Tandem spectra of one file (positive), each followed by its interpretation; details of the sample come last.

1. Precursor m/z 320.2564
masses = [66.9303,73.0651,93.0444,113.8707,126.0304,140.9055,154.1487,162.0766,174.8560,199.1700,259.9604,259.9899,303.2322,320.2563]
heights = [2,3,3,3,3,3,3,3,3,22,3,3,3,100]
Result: Low-mass fragments fit 162.0766 C6H12NO4+, 93.0444 C5H5N2+, 73.0651 C4H9O+. No confident formula. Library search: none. RT = 298 s

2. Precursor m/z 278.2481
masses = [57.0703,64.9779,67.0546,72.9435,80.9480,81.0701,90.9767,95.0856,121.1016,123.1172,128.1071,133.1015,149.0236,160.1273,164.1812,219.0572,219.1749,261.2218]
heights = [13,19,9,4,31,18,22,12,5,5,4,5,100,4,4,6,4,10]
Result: Best ion formula, uncertain: C18H32NO+. This spectrum alone may not be enough to confirm it. Much of the strong signal is not assigned to this ion. RT = 350 s

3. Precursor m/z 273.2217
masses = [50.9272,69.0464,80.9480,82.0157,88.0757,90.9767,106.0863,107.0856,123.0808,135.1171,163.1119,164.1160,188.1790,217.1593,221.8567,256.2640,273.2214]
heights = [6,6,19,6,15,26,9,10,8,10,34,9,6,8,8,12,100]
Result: Best ion formula, uncertain: C19H29O+. RT = 382 s

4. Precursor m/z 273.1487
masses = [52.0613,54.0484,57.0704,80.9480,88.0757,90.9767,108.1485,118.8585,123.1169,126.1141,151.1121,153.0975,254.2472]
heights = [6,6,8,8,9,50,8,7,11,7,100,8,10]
assignment = ["","","C4H9+","","","","","","C9H15+","","C10H15O+","",""]
Result: C17H21O3+; most likely C17H20O3 as [M+H]+. No structure assigned. Estimated probability 0.73. RT = 296 s

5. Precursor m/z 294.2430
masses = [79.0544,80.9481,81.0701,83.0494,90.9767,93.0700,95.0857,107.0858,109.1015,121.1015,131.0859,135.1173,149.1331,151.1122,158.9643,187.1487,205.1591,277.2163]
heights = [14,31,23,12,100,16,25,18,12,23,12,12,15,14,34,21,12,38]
assignment = ["C6H7+","","C6H9+","C5H7O+","","C7H9+","C7H11+","C8H11+","C8H13+","C9H13+","C10H11+","C10H15+","C11H17+","C10H15O+","","","C14H21O+ loss of C4H11NO","C18H29O2+ loss of NH3"]
Result: Best ion formula, uncertain: C18H32NO2+. Estimated probability 0.59. RT = 294 s

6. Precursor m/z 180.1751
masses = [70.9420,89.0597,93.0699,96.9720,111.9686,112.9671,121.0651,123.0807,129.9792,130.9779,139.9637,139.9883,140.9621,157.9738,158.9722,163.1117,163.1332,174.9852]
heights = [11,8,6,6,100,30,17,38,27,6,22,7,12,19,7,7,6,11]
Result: Low-mass fragments fit 93.0699 C7H9+. No confident formula. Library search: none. RT = 229 s

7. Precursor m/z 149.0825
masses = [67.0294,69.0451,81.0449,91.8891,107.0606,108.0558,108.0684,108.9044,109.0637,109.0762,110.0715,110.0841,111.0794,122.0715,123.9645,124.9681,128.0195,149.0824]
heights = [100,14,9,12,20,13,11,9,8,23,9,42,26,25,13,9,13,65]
assignment = ["C3H3N2+ loss of C4H6N2","C3H5N2+ loss of C4H4N2","C4H5N2+ loss of C3H4N2","","C6H7N2+ loss of CH2N2","C5H6N3+ loss of C2H3N","C6H8N2+•","","","C6H9N2+ loss of CN2","C5H8N3+ loss of C2HN","","","C6H8N3+ loss of HCN","","","","precursor"]
Result: C7H9N4+; most likely C7H8N4 as [M+H]+. No structure assigned. Estimated probability 0.76. RT = 496 s.
Ranked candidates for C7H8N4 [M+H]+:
  (2,6-dimethylpyrimidin-4-yl)cyanamide, Cc1cc(NC#N)nc(C)n1 (0.40)
  (4,6-Dimethylpyrimidin-2-yl)cyanamide, Cc1cc(C)nc(NC#N)n1 (0.14)
  5,7-dimethyl-[1,2,4]triazolo[1,5-a]pyrimidine, Cc1cc(C)n2ncnc2n1 (0.10)
  other (0.36)

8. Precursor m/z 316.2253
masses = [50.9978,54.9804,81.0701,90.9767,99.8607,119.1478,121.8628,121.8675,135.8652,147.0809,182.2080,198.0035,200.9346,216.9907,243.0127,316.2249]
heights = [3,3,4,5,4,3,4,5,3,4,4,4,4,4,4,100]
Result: Best ion formula, uncertain: C18H31NNaO2+. Another ion of the same compound would help confirm this. RT = 293 s

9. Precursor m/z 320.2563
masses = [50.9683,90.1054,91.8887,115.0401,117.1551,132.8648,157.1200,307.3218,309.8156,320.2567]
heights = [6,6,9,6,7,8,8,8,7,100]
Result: Composition C18H35NNaO2+; not identified further. Another ion of the same compound would help confirm this. RT = 334 s

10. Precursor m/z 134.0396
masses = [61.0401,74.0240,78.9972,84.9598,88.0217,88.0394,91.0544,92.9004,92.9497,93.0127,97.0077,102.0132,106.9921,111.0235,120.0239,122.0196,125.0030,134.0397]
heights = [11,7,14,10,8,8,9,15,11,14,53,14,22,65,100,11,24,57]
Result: Losses from the precursor: CH4O to 102.0132. No confident formula. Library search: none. RT = 17 s

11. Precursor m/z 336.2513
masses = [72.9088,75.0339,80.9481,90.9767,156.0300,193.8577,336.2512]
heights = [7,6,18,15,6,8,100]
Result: Best ion formula, uncertain: C18H35NNaO3+. Another ion of the same compound would help confirm this. RT = 280 s

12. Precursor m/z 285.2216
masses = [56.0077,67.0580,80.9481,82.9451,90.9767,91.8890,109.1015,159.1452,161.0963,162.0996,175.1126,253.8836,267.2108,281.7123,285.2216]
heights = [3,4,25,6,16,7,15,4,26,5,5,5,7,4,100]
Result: Best ion formula, uncertain: C20H29O+. A better scan would help confirm this. RT = 331 s

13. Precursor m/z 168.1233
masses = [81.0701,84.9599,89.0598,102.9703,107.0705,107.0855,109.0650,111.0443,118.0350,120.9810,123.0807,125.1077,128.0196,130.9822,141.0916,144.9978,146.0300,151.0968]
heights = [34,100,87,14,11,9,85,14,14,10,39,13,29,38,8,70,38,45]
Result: Composition C6H18NO4+; not identified further. Another ion of the same compound would help confirm this. Much of the strong signal is not assigned to this ion. RT = 24 s

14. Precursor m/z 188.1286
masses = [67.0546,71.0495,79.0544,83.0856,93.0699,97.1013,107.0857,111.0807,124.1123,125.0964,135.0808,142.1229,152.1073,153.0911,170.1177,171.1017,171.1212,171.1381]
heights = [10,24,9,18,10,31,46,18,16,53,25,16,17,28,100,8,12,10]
assignment = ["C5H7+","C4H7O+","C6H7+","C6H11+","C7H9+ loss of C2H9NO3","C7H13+ loss of C2H5NO3","C8H11+ loss of CH7NO3","C7H11O+ loss of C2H7NO2","C8H14N+ loss of CH2O2 + H2O","C8H13O+ loss of CH5NO2","C9H11O+ loss of 2 H2O + NH3","C8H16NO+ loss of CH2O2","C9H14NO+ loss of 2 H2O","C9H13O2+ loss of H2O + NH3","C9H16NO2+ loss of H2O","C9H15O3+ loss of NH3","",""]
Result: [M+H]+ of C9H17NO3; best candidate, uncertain: 9-amino-9-oxononanoic acid, NC(=O)CCCCCCCC(=O)O. Estimated probability 0.51. RT = 149 s.
Ranked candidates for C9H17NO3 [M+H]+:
  9-amino-9-oxononanoic acid, NC(=O)CCCCCCCC(=O)O (0.51)
  8-amino-7-oxononanoic acid, CC(N)C(=O)CCCCCC(=O)O (0.07)
  8-amino-2-methyl-8-oxooctanoic acid, CC(CCCCCC(N)=O)C(=O)O (0.05)
  other (0.37)

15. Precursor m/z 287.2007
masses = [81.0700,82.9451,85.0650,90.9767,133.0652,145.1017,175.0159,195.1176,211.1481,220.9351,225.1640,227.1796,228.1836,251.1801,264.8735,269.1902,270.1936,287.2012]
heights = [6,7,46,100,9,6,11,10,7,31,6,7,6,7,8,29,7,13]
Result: Best ion formula, uncertain: C19H27O2+. Much of the strong signal is not assigned to this ion. RT = 318 s

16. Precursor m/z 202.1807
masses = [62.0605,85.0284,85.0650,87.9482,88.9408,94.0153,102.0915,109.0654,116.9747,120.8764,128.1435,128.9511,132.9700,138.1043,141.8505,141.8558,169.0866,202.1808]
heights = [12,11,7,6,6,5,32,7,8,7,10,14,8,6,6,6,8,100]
assignment = ["C2H8NO+","C4H5O2+","C5H9O+","","","","C5H12NO+","C7H9O+ loss of C4H15NO","","","C8H18N+ loss of C3H6O2","","","","","","","precursor"]
Result: [M+H]+ of C11H23NO2; best candidate, uncertain: 4-Hydroxy-1-(2-hydroxyethyl)-2,2,6,6-tetramethylpiperidine, CC1(C)CC(O)CC(C)(C)N1CCO. A better scan would help confirm this. Estimated probability 0.56. RT = 20 s.
Ranked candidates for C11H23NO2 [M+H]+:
  4-Hydroxy-1-(2-hydroxyethyl)-2,2,6,6-tetramethylpiperidine, CC1(C)CC(O)CC(C)(C)N1CCO (0.56)
  1-hydroxy-2,2,6-trimethyl-6-propylpiperidin-4-ol, CCCC1(C)CC(O)CC(C)(C)N1O (0.06)
  1-(2-hydroxyethyl)-2,2,5,5-tetramethylpiperidin-4-ol, CC1(C)CN(CCO)C(C)(C)CC1O (0.05)
  2,2-diethyl-1-hydroxy-6,6-dimethylpiperidin-4-ol, CCC1(CC)CC(O)CC(C)(C)N1O (0.03)
  other (0.30)

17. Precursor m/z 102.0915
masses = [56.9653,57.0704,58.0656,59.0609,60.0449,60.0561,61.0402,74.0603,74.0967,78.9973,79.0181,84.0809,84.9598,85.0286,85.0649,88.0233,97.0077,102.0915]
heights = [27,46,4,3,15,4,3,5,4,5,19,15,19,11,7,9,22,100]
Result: Composition C5H12NO+; not identified further. RT = 43 s

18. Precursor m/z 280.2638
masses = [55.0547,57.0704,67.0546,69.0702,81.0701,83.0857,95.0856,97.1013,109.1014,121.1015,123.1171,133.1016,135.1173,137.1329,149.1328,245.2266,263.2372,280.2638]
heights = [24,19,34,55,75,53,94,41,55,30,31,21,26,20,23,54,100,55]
assignment = ["C4H7+","C4H9+","C5H7+","C5H9+","C6H9+","C6H11+","C7H11+","C7H13+","C8H13+","C9H13+","C9H15+","C10H13+","C10H15+","C10H17+","C11H17+","C18H29+ loss of H2O + NH3","C18H31O+ loss of NH3","precursor"]
Result: Tentatively the lipid FA 18:2 amide (C18H33NO, [M+H]+). Estimated probability 0.57. RT = 379 s

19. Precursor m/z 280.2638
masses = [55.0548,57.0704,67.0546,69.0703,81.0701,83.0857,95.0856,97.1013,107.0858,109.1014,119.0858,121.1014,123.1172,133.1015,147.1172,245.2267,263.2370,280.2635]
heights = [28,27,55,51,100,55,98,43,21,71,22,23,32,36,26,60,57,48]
assignment = ["C4H7+","C4H9+","C5H7+","C5H9+","C6H9+","C6H11+","C7H11+","C7H13+","C8H11+","C8H13+","C9H11+","C9H13+","C9H15+","C10H13+","C11H15+","C18H29+ loss of H2O + NH3","C18H31O+ loss of NH3","precursor"]
Result: Composition C18H34NO+; not identified further. Estimated probability 1.00. RT = 308 s

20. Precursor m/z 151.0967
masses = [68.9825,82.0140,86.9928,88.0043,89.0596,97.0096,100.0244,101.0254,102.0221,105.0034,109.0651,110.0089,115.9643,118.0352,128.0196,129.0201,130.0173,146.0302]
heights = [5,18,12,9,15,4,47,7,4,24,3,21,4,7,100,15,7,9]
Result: Composition C6H15O4+; not identified further. Much of the strong signal is not assigned to this ion. RT = 359 s

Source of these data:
Sample metadata: blank or medium control
Accession: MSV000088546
